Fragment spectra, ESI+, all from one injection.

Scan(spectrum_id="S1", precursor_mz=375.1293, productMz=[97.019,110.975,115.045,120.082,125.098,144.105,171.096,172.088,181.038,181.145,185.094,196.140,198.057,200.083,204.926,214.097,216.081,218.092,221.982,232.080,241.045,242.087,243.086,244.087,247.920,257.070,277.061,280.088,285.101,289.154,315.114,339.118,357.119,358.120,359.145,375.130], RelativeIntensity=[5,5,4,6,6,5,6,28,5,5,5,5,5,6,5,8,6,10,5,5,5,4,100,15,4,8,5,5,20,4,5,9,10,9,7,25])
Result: Likely formula C17H18N4O6 ([M+H]+, ion C17H19N4O6+). Confidence 0.80. It comes off at 2.9 min.
Annotated peaks: 375.130: C17H19N4O6+ (precursor) | 357.119: C17H17N4O5+ (loss of H2O) | 277.061: C16H9N2O3+ (loss of CH10N2O3) | 243.086: C12H11N4O2+ | 241.045: C9H9N2O6+ | 232.080: C9H14NO6+ | 218.092: C11H12N3O2+ | 216.081: C16H10N+ | 214.097: C12H12N3O+ | 185.094: C13H13O+ | 172.088: C12H12O+•
Candidates for C17H18N4O6 [M+H]+, with the chance of each: 1-(a-ribofuranosyl)-lumichrome, Cc1cc2nc3c(=O)[nH]c(=O)n(C4OC(CO)C(O)C4O)c3nc2cc1C 0.23 | Cc1cc2nc3c(=O)[nH]c(=O)nc-3n(C3OC(CO)C(O)C3O)c2cc1C 0.06 | Vitamin B2 aldehyde, Cc1cc2nc3c(=O)[nH]c(=O)nc-3n(CC(O)C(O)C(O)C=O)c2cc1C 0.05 | Cc1cc2nc3c(=O)n(C4OC(CO)C(O)C4O)c(=O)nc-3[nH]c2cc1C (in silico) 0.05 | Cc1cc2nc3c(=O)[nH]c(=O)nc-3n(CC3OC(O)C(O)C3O)c2cc1C 0.04 | other 0.57

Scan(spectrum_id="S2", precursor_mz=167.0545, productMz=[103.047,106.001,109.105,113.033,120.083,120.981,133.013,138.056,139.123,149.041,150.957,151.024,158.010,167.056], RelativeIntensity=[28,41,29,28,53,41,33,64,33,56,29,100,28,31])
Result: Tentative composition C5H11O6+. This scan alone may not settle the call. Much of the strong signal is not assigned to this ion. It comes off at 3.2 min.

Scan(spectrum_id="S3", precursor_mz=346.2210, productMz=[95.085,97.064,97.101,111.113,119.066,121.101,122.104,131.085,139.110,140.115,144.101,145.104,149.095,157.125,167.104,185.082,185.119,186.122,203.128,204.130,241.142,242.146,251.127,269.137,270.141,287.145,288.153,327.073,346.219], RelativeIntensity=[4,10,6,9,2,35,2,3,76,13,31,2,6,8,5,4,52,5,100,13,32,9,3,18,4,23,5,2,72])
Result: A weak lead: CAR 10:1;O2, C17H31NO6, [M+H]+. Confidence 0.62. It comes off at 3.3 min.
Annotated peaks: 346.219: C17H32NO6+ (precursor) | 269.137: C14H21O5+ (loss of C3H11NO) | 241.142: C13H21O4+ | 203.128: C10H19O4+ | 185.119: C13H15N+• | 149.095: C10H13O+ | 144.101: C7H14NO2+ | 139.110: C9H15O+ | 121.101: C9H13+ | 97.101: C7H13+ | 97.064: C6H9O+ | 95.085: C7H11+

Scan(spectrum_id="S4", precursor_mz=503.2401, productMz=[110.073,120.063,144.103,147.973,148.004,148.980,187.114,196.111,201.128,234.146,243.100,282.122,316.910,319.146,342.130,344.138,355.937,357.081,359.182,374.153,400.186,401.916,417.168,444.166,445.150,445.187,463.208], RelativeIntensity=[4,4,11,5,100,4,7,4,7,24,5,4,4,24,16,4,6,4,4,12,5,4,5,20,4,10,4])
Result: Likely formula C21H40N2O8S ([M+Na]+, ion C21H40N2NaO8S+). Confidence 0.89. It comes off at 3.5 min.
Annotated peaks: 445.187: C19H34NaO8S+ (loss of C2H6N2) | 444.166: C18H31NNaO8S+ (loss of C3H9N) | 344.138: C12H26NO8S+ | 319.146: C11H24N2NaO7+ | 234.146: C12H21NNaO2+ | 201.128: C14H17O+ | 187.114: C10H19OS+ | 148.004: C2H7NNaO3S+
Candidates for C21H40N2O8S [M+Na]+, with the chance of each: C[N+](C)(C)CC(CC(=O)[O-])OC(=O)CCCCCCCCCCC(=O)NCCS(=O)(=O)O (in silico) 0.22 | other 0.78

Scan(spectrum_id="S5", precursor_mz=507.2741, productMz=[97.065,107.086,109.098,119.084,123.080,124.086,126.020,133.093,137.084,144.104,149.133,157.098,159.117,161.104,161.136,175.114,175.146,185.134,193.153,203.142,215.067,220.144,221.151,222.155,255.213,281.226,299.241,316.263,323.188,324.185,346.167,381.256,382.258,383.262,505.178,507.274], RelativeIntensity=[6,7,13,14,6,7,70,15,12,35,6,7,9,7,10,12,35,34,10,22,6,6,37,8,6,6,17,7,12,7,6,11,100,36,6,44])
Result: Tentative composition C23H43N2O8S+. Confidence 0.54. It comes off at 3.8 min.
Annotated peaks: 507.274: C23H43N2O8S+ (precursor) | 346.167: C16H28NO5S+ | 323.188: C15H31O5S+ | 299.241: C18H35OS+ | 255.213: C16H31S+ | 221.151: C14H21O2+ | 215.067: C5H15N2O5S+ | 203.142: C14H19O+ | 193.153: C8H21N2O3+ | 185.134: C11H21S+ | 175.146: C13H19+ | 175.114: C9H19OS+ | 161.136: C9H21S+ | 159.117: C12H15+ | 149.133: C11H17+ | 123.080: C8H11O+ | 97.065: C6H9O+
Candidates for C23H42N2O8S [M+H]+, with the chance of each: C[N+](C)(C)CC(CC(=O)[O-])OC(=O)CCCCCCCC=CCCCC(=O)NCCS(=O)(=O)O (in silico) 0.19 | other 0.81

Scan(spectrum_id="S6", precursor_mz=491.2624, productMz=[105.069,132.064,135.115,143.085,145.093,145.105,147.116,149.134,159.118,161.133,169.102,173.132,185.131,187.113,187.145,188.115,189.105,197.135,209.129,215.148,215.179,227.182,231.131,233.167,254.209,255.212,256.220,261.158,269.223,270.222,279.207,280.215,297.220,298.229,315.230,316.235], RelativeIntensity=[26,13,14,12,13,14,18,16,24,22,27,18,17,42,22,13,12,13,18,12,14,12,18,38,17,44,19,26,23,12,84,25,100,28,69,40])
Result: Tentative composition C27H39O8+. This scan alone may not settle the call. It comes off at 3.9 min.

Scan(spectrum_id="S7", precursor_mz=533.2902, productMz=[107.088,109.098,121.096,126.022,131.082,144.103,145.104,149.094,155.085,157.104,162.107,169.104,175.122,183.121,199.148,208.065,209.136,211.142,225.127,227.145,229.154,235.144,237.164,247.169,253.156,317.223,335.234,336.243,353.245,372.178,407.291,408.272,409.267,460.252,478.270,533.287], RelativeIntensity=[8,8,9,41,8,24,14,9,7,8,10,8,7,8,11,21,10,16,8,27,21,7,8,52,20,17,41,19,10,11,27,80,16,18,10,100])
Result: Small ions: 155.085 C12H11+, 121.096 C4H13N2O2+. It comes off at 4.1 min.

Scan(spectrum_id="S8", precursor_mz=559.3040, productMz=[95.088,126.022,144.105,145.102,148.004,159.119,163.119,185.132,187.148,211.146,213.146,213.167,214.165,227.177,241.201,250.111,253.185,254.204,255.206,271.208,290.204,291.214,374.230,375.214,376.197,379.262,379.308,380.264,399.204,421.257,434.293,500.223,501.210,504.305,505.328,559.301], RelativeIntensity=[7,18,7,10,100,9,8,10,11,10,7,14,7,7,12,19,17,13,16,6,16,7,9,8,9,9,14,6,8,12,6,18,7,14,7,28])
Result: Tentative composition C26H49NaO9P+. This ion alone may not settle the call. Confidence 0.59. It comes off at 4.4 min.
Annotated peaks: 559.301: C26H49NaO9P+ (precursor) | 291.214: C15H31O5+ | 187.148: C14H19+ | 185.132: C14H17+

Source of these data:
Source given for the study: animalia
Mass spectrometer: maXis
Preparation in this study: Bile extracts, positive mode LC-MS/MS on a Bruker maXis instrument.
Method: positive mode LC-MS/MS, maXis
Material: bile
Study: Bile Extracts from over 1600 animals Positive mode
